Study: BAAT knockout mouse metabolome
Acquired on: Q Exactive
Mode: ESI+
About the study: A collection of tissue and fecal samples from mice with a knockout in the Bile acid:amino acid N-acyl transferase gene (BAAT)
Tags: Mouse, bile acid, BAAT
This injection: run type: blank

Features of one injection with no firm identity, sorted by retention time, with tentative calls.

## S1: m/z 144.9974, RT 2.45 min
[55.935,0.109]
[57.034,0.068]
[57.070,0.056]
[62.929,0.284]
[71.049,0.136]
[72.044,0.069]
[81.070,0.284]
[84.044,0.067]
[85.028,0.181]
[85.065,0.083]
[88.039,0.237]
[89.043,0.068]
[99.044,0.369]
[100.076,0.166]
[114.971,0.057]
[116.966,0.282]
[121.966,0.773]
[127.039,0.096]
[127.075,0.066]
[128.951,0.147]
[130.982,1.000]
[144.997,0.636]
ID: Reads as inorganic or metal-containing ion. A better scan would help confirm this. Confidence 0.78.

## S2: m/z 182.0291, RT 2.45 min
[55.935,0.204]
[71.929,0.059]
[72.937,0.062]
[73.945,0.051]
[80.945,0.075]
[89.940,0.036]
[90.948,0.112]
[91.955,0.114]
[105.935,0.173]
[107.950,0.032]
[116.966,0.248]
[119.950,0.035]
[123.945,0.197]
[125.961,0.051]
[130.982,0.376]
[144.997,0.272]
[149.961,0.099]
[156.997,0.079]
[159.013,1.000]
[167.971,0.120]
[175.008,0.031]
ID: Reads as inorganic or metal-containing ion. Confidence 0.80.

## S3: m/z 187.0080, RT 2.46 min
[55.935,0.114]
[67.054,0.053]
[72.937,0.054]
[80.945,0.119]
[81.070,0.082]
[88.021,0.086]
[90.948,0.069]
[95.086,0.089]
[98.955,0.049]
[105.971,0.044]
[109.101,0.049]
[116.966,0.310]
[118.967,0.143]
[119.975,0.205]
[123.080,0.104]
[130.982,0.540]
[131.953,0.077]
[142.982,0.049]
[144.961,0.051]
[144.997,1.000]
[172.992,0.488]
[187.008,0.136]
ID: Reads as inorganic or metal-containing ion. A better scan would help confirm this. Confidence 0.78.
